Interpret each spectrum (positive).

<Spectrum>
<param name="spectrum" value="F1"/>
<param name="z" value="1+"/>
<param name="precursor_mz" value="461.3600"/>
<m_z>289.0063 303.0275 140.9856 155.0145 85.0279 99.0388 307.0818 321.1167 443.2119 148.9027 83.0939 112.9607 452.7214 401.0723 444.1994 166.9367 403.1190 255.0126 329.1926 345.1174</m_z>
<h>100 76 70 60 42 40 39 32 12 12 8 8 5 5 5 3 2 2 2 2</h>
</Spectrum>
Ion formula probably C29H49O4+. A better scan would help confirm this. Some main peaks are unassigned, so the spectrum may be mixed. It comes off at 1447 s.

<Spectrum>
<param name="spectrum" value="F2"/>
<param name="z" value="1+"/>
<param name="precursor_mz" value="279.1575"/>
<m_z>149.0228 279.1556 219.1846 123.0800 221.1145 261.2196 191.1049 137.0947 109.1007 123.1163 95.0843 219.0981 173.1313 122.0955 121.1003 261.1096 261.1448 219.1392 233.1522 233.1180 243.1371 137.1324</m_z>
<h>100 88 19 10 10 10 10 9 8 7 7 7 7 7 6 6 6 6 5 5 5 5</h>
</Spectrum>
Ion C16H23O4+, likely [M+H]+ of C16H22O4; structure open. Likely class: Benzene and substituted derivatives. (p = 0.84). It comes off at 1447 s.
Peaks:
- 95.0843 C7H11+
- 109.1007 C8H13+
- 121.1003 C9H13+
- 123.0800 C8H11O+
- 123.1163 C9H15+
- 137.1324 C10H17+
- 149.0228 C8H5O3+
- 173.1313 C13H17+
- 219.1392 C14H19O2+ loss of C2H4O2
- 233.1180 C14H17O3+ loss of C2H6O
- 233.1522 C15H21O2+ loss of CH2O2
- 243.1371 C16H19O2+ loss of 2 H2O

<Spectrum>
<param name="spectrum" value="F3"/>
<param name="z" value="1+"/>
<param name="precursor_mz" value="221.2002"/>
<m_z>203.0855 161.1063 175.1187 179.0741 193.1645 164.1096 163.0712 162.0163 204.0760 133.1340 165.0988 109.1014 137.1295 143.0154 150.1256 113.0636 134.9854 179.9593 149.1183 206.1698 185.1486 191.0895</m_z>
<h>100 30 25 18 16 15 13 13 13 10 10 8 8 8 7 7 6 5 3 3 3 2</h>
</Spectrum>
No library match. No confident formula. By mass alone: 109.1014 C8H13+. It comes off at 1451 s.

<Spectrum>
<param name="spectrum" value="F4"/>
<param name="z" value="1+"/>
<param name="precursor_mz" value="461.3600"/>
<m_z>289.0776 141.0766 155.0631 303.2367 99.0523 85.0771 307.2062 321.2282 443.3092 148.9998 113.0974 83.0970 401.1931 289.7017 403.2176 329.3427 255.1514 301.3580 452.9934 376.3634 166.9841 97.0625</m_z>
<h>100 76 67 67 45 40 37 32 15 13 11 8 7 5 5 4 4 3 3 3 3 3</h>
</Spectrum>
Ion formula probably C29H49O4+. A better scan would help confirm this. Some main peaks are unassigned, so the spectrum may be mixed. It comes off at 1458 s.

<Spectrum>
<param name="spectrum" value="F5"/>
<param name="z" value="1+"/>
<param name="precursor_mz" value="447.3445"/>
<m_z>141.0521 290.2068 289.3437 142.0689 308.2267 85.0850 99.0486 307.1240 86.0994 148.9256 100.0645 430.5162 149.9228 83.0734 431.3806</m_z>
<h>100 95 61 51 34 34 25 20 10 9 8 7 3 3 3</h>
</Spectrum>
Ion formula probably C28H47O4+. A better scan would help confirm this. Some main peaks are unassigned, so the spectrum may be mixed. It comes off at 1466 s.

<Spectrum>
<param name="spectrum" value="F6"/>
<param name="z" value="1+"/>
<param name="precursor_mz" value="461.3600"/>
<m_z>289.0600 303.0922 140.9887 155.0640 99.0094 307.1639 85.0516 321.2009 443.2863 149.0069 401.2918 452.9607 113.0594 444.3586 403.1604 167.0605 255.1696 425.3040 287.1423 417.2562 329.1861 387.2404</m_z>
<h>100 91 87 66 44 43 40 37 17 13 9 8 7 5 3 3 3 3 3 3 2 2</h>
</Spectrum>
Ion formula probably C29H49O4+. A better scan would help confirm this. Some main peaks are unassigned, so the spectrum may be mixed. It comes off at 1468 s.

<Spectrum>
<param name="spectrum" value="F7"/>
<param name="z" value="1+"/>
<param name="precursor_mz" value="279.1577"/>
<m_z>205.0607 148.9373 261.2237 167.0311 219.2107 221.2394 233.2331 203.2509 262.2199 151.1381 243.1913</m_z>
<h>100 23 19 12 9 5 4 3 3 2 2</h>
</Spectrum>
Composition C16H23O4+; not identified further. A better scan would help confirm this. Some main peaks are unassigned, so the spectrum may be mixed. It comes off at 1470 s.

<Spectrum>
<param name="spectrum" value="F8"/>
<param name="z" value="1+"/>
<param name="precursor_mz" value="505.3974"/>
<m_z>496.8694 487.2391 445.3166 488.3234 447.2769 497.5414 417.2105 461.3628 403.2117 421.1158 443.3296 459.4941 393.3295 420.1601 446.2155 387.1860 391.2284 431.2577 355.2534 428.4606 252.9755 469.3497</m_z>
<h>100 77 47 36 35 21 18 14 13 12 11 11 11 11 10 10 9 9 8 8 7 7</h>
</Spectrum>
Ion formula probably C30H53N2O4+. A better scan would help confirm this. It comes off at 1478 s.

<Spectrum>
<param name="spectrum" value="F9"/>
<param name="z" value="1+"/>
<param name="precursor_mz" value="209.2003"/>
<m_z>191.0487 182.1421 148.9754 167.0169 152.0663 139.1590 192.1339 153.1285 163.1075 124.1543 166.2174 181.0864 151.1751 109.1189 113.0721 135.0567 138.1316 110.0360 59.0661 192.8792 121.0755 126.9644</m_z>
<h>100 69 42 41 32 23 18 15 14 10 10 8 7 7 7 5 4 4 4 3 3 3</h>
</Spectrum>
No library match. No confident formula. It comes off at 1484 s.

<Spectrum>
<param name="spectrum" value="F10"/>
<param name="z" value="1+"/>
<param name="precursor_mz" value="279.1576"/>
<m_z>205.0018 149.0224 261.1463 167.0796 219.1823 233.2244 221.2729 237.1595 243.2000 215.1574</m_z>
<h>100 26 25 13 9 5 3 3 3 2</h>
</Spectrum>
Composition C16H23O4+; not identified further. A better scan would help confirm this. Some main peaks are unassigned, so the spectrum may be mixed. It comes off at 1491 s.

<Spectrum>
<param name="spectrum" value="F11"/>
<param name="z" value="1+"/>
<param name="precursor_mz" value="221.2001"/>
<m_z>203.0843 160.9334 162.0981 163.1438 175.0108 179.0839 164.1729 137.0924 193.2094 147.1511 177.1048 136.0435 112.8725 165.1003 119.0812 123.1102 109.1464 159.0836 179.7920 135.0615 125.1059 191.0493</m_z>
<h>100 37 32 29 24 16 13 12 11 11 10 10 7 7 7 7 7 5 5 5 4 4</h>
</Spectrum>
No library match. No confident formula. It comes off at 1496 s.

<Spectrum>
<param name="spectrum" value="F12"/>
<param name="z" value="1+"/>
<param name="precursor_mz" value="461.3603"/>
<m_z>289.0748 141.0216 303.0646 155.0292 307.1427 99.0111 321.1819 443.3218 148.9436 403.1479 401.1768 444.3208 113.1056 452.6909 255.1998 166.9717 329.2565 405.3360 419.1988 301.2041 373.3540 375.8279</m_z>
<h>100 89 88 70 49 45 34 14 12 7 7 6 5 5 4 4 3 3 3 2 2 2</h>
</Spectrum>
Ion formula probably C29H49O4+. A better scan would help confirm this. Some main peaks are unassigned, so the spectrum may be mixed. It comes off at 1500 s.

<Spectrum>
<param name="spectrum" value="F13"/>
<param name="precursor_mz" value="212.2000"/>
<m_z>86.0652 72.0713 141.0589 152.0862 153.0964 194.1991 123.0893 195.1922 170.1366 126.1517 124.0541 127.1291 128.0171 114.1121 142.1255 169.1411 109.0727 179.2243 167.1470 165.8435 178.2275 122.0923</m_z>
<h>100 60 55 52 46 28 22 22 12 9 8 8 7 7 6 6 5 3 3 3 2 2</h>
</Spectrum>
Ion formula probably C13H26NO+. Some main peaks are unassigned, so the spectrum may be mixed. It comes off at 1507 s.

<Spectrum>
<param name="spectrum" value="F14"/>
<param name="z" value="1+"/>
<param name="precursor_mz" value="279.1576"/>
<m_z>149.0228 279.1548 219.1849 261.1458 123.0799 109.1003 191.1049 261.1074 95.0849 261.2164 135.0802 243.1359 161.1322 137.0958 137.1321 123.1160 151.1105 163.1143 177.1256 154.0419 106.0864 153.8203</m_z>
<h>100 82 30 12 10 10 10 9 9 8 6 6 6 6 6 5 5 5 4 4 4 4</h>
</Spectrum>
Ion C16H23O4+, likely [M+H]+ of C16H22O4; structure open. (p = 0.85). It comes off at 1516 s.
Ranked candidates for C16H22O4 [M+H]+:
- Dibutyl phthalate, CCCCOC(=O)c1ccccc1C(=O)OCCCC, p=16%
- Diisobutyl phthalate, CC(C)COC(=O)c1ccccc1C(=O)OCC(C)C, p=7%
- Octyl hydrogen phthalate, CCCCCCCCOC(=O)c1ccccc1C(=O)O, p=6%
- not listed, p=71%
Peaks:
- 95.0849 C7H11+
- 109.1003 C8H13+
- 123.0799 C8H11O+
- 123.1160 C9H15+
- 135.0802 C9H11O+
- 137.0958 C9H13O+
- 137.1321 C10H17+
- 149.0228 C8H5O3+
- 151.1105 C10H15O+
- 161.1322 C12H17+

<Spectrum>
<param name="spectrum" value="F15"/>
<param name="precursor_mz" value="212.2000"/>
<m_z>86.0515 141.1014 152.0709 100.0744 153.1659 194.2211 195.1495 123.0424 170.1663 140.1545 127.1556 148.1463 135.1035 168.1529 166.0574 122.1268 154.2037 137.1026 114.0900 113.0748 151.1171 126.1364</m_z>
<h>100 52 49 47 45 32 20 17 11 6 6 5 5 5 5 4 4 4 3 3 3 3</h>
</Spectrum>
Ion formula probably C13H26NO+. Some main peaks are unassigned, so the spectrum may be mixed. It comes off at 1523 s.

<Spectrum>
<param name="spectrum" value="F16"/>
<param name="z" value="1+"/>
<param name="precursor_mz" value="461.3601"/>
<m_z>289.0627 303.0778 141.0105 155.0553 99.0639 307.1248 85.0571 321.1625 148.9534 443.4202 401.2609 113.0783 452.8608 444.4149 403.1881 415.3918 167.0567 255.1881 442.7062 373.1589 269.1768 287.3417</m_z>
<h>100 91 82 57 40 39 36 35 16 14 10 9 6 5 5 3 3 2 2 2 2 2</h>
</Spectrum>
Ion formula probably C29H49O4+. A better scan would help confirm this. Some main peaks are unassigned, so the spectrum may be mixed. It comes off at 1532 s.

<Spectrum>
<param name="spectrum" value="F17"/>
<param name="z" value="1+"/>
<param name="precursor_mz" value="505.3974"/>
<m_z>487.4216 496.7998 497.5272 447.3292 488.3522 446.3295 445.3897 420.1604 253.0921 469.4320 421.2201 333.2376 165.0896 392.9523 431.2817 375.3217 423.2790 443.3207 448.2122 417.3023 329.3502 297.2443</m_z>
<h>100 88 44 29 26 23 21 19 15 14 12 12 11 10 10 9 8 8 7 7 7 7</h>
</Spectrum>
Reads as siloxane background ion. A better scan would help confirm this. (p = 0.89). It comes off at 1551 s.

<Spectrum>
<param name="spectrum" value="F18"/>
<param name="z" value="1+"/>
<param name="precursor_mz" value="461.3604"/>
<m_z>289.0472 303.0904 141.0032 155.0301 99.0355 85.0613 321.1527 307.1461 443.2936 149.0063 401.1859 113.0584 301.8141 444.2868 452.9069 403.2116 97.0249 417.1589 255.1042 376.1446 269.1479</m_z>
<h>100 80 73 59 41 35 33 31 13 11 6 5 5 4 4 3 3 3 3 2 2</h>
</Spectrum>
Ion formula probably C29H49O4+. A better scan would help confirm this. Some main peaks are unassigned, so the spectrum may be mixed. It comes off at 1553 s.

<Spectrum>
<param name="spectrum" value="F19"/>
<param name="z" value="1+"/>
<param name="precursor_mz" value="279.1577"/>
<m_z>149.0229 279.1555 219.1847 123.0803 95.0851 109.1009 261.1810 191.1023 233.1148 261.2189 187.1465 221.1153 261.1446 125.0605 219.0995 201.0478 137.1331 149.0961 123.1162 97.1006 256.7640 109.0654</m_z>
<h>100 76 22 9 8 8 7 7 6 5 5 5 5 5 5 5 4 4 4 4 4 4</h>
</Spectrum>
Ion C16H23O4+, likely [M+H]+ of C16H22O4; structure open. (p = 0.90). It comes off at 1553 s.
Peaks:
- 95.0851 C7H11+
- 97.1006 C7H13+
- 109.0654 C7H9O+
- 109.1009 C8H13+
- 123.0803 C8H11O+
- 123.1162 C9H15+
- 125.0605 C7H9O2+
- 137.1331 C10H17+
- 149.0229 C8H5O3+
- 149.0961 C10H13O+

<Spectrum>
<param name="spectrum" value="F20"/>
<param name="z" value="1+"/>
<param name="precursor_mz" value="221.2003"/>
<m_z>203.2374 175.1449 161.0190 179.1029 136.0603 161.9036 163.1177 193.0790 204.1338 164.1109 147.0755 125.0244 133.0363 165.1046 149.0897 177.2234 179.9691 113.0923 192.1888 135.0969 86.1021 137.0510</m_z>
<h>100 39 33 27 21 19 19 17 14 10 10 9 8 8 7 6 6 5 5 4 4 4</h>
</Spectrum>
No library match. No confident formula. It comes off at 1557 s.

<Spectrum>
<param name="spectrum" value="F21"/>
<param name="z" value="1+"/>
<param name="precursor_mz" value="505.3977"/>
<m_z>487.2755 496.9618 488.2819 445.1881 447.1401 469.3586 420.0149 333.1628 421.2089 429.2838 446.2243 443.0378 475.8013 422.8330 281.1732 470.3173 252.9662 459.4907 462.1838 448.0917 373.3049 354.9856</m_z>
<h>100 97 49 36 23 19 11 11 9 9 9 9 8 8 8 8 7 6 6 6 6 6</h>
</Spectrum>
Reads as siloxane background ion. A better scan would help confirm this. (p = 0.92). It comes off at 1562 s.

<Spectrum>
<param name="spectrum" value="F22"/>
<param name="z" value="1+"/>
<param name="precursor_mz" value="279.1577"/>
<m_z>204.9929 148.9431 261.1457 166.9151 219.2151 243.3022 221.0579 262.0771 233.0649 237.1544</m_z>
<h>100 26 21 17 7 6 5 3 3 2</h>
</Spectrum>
Ion formula probably C16H23O4+. A better scan would help confirm this. Some main peaks are unassigned, so the spectrum may be mixed. It comes off at 1574 s.

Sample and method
Mass spectrometer: LTQ Velos ETD
Study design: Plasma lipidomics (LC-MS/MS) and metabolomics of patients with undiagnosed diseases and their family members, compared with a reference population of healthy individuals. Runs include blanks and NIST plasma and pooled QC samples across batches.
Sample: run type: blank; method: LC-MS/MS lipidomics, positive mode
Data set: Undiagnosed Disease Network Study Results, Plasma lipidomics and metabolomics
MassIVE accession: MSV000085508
